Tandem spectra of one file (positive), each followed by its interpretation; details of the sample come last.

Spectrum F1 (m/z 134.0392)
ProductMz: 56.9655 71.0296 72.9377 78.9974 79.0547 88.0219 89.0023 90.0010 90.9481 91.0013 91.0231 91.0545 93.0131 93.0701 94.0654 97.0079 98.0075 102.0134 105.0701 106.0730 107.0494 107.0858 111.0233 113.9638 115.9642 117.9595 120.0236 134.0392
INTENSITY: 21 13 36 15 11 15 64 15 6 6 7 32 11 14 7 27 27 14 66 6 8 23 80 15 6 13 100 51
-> Losses from the precursor: CH4O to 102.0134. No confident formula. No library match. Elutes at 1854 s.

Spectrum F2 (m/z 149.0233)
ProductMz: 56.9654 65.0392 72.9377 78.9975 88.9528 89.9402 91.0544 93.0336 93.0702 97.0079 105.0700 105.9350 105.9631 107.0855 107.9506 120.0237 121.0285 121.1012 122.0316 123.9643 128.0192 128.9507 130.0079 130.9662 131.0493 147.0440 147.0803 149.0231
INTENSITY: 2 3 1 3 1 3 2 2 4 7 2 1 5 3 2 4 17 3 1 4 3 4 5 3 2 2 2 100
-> Composition C8H5O3+; not identified further. Elutes at 1856 s.

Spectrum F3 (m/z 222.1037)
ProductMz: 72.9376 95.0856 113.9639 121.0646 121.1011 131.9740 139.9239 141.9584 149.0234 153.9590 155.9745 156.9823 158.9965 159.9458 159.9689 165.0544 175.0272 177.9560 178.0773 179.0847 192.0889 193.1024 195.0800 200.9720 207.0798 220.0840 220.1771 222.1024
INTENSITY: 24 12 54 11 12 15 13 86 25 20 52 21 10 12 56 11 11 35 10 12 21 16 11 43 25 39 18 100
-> Fragments with one fitting formula: 121.1011 C9H13+, 95.0856 C7H11+. No confident formula. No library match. Elutes at 1856 s.

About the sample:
Source: Nelumbo nucifera
Instrument: Q Exactive
Study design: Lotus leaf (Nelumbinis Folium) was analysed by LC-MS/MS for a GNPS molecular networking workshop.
Method: Q Exactive
Material: leaf
Data set: Workshop molecular network
